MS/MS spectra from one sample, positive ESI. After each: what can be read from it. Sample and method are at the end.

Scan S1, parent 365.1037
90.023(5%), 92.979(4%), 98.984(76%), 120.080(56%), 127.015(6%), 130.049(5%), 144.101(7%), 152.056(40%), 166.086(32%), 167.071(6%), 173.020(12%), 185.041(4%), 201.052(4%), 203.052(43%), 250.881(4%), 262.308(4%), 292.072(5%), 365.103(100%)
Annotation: Precursor loses C6H10O5 to 203.052. Small ions: 167.071 C9H11O3+, 130.049 C5H8NO3+, 120.080 C8H10N+. Formula: undetermined. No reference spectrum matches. RT = 137 s

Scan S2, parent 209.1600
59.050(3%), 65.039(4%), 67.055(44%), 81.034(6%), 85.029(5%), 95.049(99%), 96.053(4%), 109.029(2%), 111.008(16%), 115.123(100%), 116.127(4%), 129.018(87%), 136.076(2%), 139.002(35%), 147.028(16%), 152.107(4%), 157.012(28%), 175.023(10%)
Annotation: Formula: undetermined. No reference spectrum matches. RT = 139 s

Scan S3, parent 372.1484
73.047(79%), 85.029(100%) C4H5O2+, 91.058(27%), 97.029(14%) C5H5O2+, 101.060(24%) C5H9O2+, 111.044(38%) C6H7O2+, 115.039(27%) C5H7O3+, 120.081(34%), 129.055(22%) C6H9O3+, 130.050(31%), 148.060(29%), 155.081(24%), 156.077(29%), 166.086(12%) C9H12NO2+, 255.017(14%), 268.978(24%), 285.009(40%), 355.067(12%)
Annotation: Tentative composition C13H26NO11+. RT = 120 s

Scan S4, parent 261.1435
60.081(3%), 61.040(3%), 69.070(2%), 84.081(7%) C5H10N+, 85.029(19%) C4H5O2+, 86.097(64%) C5H12N+, 87.100(2%), 103.039(2%), 104.107(2%), 118.086(26%) C5H12NO2+, 130.049(6%) C5H8NO3+, 130.086(32%) C6H12NO2+, 144.101(100%) C7H14NO2+, 145.105(3%), 147.076(3%), 148.060(14%) C5H10NO4+, 201.092(15%), 261.145(2%) C11H21N2O5+ (precursor)
Annotation: [M+H]+ of C11H20N2O5; a weak lead is Leu-Glu, CC(C)CC(N)C(=O)NC(CCC(=O)O)C(=O)O or something close to it. Likely class: Carboxylic acids and derivatives. RT = 93 s

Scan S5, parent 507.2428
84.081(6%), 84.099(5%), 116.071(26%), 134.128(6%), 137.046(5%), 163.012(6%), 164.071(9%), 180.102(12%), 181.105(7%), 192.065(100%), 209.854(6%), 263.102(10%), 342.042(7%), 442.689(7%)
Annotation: Small ions: 116.071 C5H10NO2+, 84.081 C5H10N+. Tentative formulas, best first: C24H35N4O8+ (score 0.13, explains 68%). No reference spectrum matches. RT = 199 s

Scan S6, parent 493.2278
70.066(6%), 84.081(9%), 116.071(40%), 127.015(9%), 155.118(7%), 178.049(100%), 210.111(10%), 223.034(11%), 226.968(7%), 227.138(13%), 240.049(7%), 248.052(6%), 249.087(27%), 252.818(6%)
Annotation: Small ions: 155.118 C8H15N2O+, 116.071 C5H10NO2+, 84.081 C5H10N+, 70.066 C4H8N+. Formula: undetermined. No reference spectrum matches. RT = 141 s

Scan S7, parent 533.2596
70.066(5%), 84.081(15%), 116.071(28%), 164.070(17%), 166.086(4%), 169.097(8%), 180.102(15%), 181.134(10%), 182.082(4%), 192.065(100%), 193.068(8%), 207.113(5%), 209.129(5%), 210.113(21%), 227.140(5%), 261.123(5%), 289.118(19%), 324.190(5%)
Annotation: Small ions: 169.097 C8H13N2O2+, 116.071 C5H10NO2+, 84.081 C5H10N+, 70.066 C4H8N+. Formula: undetermined. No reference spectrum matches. RT = 120 s

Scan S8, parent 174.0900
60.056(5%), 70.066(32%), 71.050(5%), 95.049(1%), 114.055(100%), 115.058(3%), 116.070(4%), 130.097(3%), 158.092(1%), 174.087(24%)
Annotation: Small ions: 70.066 C4H8N+. Formula: undetermined. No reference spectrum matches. RT = 103 s

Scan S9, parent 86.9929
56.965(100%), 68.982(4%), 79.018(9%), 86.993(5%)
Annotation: Reads as inorganic or metal-containing ion. RT = 77 s

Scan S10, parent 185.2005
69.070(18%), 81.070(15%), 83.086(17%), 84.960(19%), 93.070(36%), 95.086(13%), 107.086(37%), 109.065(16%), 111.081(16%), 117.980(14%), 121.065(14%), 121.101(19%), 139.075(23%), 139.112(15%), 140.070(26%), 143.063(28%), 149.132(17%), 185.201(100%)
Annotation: Small ions: 83.086 C6H11+, 69.070 C5H9+. Formula: undetermined. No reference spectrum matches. RT = 149 s

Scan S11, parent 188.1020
60.056(7%), 67.055(9%) C5H7+, 84.081(100%) C5H10N+, 85.065(23%) C5H9O+, 86.097(7%) C5H12N+, 87.044(11%) C4H7O2+, 102.092(6%) C5H12NO+ loss of C2H2N2O2, 113.964(37%), 115.039(9%) C5H7O3+ loss of C2H7N3, 126.091(10%), 130.086(5%) C6H12NO2+ loss of CH2N2O, 141.959(7%), 142.086(11%), 143.118(5%), 144.113(26%) C6H14N3O+ loss of CO2, 147.022(8%), 170.914(5%), 188.103(54%) C7H14N3O3+ (precursor)
Annotation: Tentative composition C7H14N3O3+. This spectrum alone may not be enough to confirm it. RT = 122 s.
Ranked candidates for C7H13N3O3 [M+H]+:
5-guanidino-3-methyl-2-oxopentanoic acid, CC(CCNC(=N)N)C(=O)C(=O)O: 0.12
6-(diaminomethylideneamino)-2-oxohexanoic acid, NC(N)=NCCCCC(=O)C(=O)O: 0.08
other: 0.80

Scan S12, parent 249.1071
72.081(9%) C4H10N+, 74.061(47%) C3H8NO+, 84.045(39%) C4H6NO+, 85.029(20%) C4H5O2+, 102.055(42%) C4H8NO2+, 111.044(9%) C6H7O2+, 120.065(79%) C4H10NO3+, 126.055(25%) C6H8NO2+, 130.050(25%) C5H8NO3+, 136.062(21%), 138.055(100%) C7H8NO2+, 144.065(21%) C6H10NO3+, 161.096(10%), 168.065(13%) C8H10NO3+ loss of CH7NO3, 185.092(8%) C8H13N2O3+ loss of CH2O2 + H2O, 186.076(25%) C8H12NO4+ loss of CH5NO2, 231.097(15%) C9H15N2O5+ loss of H2O, 232.081(11%) C9H14NO6+ loss of NH3
Annotation: [M+H]+ of C9H16N2O6; a weak lead is gamma-glutamylthreonine, CC(O)C(NC(=O)CCC(N)C(=O)O)C(=O)O or something close to it. RT = 102 s.
Ranked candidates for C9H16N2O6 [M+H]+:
gamma-glutamylthreonine, CC(O)C(NC(=O)CCC(N)C(=O)O)C(=O)O: 0.35
other: 0.65

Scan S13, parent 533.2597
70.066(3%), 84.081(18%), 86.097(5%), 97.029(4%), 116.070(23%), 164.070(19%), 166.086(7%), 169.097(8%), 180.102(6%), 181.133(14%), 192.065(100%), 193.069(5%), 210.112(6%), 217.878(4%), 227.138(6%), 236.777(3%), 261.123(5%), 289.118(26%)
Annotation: Small ions: 169.097 C8H13N2O2+, 116.070 C5H10NO2+, 86.097 C5H12N+, 84.081 C5H10N+. Formula: undetermined. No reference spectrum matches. RT = 176 s

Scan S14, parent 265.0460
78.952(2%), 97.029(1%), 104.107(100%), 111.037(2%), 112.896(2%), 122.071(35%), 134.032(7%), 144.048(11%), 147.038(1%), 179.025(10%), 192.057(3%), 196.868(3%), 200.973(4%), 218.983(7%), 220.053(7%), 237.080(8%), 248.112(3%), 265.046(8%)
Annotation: Formula: undetermined. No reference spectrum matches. RT = 79 s

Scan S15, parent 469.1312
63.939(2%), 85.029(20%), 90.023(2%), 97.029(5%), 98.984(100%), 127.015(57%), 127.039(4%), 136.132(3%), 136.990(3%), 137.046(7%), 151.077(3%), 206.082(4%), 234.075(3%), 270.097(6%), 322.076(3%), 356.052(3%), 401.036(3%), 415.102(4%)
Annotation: Small ions: 137.046 C5H5N4O+, 97.029 C5H5O2+, 85.029 C4H5O2+. Tentative formulas, best first: C15H26N4O11P+ (score 0.10, explains 83%). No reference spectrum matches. RT = 141 s

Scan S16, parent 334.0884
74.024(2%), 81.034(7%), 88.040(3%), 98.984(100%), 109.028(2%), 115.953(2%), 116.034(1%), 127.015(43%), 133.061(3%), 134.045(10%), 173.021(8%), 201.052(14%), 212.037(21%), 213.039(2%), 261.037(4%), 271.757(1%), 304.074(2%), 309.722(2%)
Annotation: Tentative formulas, best first: C14H17NNaO7+ (score 0.66, explains 75%); C11H21KNO8+ (score 0.18, explains 75%); C9H21NO10P+ (score 0.16, explains 75%). Top candidate: [M+Na]+ of C14H17NO7. Assuming C14H17NNaO7+: peaks explained: 201.052 C10H10NaO3+, 173.021 C8H6NaO3+, 134.045 C4H8NO4+, 127.015 C7H4NaO+, 81.034 C5H5O+. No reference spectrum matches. RT = 146 s

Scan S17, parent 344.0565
98.984(100%), 103.919(5%), 105.033(10%) C7H5O+, 118.131(6%), 127.015(25%) C7H4NaO+, 152.031(11%) C5H7NNaO3+, 163.075(13%) C10H11O2+, 170.042(11%) C5H9NNaO4+, 173.021(6%) C8H6NaO3+, 184.111(6%), 201.053(7%) C10H10NaO3+, 214.992(7%), 215.016(41%) C6H8NaO7+, 221.091(71%), 278.969(6%), 307.222(6%), 316.184(6%), 325.914(6%)
Annotation: Ion C11H15NNaO10+, likely [M+Na]+ of C11H15NO10; structure open. Likely class: Carboxylic acids and derivatives. RT = 155 s.
Ranked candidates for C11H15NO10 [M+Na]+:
NC(CCC(=O)OC(CC(=O)O)(CC(=O)O)C(=O)O)C(=O)O: 0.07
NC(CCC(=O)OC(C(=O)O)C(CC(=O)O)C(=O)O)C(=O)O: 0.03
O=C(O)CCC(NC(=O)C(O)(CC(=O)O)CC(=O)O)C(=O)O: 0.03
O=C(O)CCC(NC(=O)CC(O)(CC(=O)O)C(=O)O)C(=O)O: 0.03
other: 0.84

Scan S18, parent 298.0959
61.011(2%), 69.034(2%), 70.029(3%), 91.022(3%), 97.029(9%) C5H5O2+, 98.984(50%), 106.050(5%) C3H8NO3+, 136.061(100%) C5H6N5+ protonated adenine, 137.066(3%), 147.065(3%), 152.057(9%) C5H6N5O+, 165.054(4%), 166.073(3%), 173.021(11%), 184.064(12%) C6H10N5S+, 210.947(2%), 214.868(3%), 251.105(4%)
Annotation: [M+H]+ of C11H15N5O3S, probably 5'-methylthioadenosine, CSCC1OC(n2cnc3c(N)ncnc32)C(O)C1O. RT = 133 s.
Ranked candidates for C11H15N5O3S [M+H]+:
5'-methylthioadenosine, CSCC1OC(n2cnc3c(N)ncnc32)C(O)C1O: 0.70
other: 0.30

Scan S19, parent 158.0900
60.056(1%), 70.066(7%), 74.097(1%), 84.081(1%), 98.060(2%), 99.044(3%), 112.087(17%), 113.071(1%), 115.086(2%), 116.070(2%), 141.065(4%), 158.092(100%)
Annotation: Small ions: 141.065 C6H9N2O2+. Formula: undetermined. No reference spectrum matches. RT = 91 s

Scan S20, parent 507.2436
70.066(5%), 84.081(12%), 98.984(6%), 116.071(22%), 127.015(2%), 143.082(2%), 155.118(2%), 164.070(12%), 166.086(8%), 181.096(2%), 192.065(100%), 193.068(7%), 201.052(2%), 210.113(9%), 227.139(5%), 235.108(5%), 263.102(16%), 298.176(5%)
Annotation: Small ions: 116.071 C5H10NO2+, 84.081 C5H10N+. Formula: undetermined. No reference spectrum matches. RT = 143 s

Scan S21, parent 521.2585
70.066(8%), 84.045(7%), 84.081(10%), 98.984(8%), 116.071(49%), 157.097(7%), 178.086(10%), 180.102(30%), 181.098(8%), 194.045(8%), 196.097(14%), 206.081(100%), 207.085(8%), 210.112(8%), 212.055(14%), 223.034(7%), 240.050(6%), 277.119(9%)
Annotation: Small ions: 157.097 C7H13N2O2+, 116.071 C5H10NO2+, 84.081 C5H10N+, 84.045 C4H6NO+, 70.066 C4H8N+. Tentative formulas, best first: C25H37N4O8+ (score 0.10, explains 96%). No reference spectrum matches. RT = 157 s

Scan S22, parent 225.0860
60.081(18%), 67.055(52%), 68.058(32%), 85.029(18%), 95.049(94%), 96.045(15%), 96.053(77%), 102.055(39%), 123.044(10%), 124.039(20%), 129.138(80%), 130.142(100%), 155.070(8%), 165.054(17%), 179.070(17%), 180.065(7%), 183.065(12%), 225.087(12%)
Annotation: Tentative composition C10H13N2O4+. RT = 96 s

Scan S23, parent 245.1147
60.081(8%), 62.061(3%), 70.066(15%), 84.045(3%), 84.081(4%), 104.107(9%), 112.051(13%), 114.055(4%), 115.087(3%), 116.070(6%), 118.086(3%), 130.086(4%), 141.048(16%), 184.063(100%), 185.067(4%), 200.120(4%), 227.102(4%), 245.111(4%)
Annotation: Small ions: 116.070 C5H10NO2+, 112.051 C4H6N3O+, 104.107 C5H14NO+, 70.066 C4H8N+, 60.081 C3H10N+. Formula: undetermined. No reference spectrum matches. RT = 92 s

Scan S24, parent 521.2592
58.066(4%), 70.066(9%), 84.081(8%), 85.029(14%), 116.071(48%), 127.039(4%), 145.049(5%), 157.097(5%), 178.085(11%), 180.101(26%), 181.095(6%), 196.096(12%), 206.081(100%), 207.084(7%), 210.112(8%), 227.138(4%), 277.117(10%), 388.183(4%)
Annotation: Small ions: 116.071 C5H10NO2+, 85.029 C4H5O2+, 84.081 C5H10N+, 70.066 C4H8N+. Formula: undetermined. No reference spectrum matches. RT = 100 s

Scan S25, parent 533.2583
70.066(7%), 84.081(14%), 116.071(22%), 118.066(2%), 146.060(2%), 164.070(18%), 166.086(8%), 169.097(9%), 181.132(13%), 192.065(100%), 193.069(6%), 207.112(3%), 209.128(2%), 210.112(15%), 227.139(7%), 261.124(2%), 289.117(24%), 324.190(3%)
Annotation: Small ions: 169.097 C8H13N2O2+, 116.071 C5H10NO2+, 84.081 C5H10N+. Formula: undetermined. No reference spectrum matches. RT = 197 s

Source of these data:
Organisms in the study include: Bacteria, Fungi
Instrument: Q Exactive Plus
Setting: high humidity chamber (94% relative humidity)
Material: building material coupon swab
Study: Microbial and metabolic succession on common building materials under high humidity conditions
Keywords: metabolomics, built environment
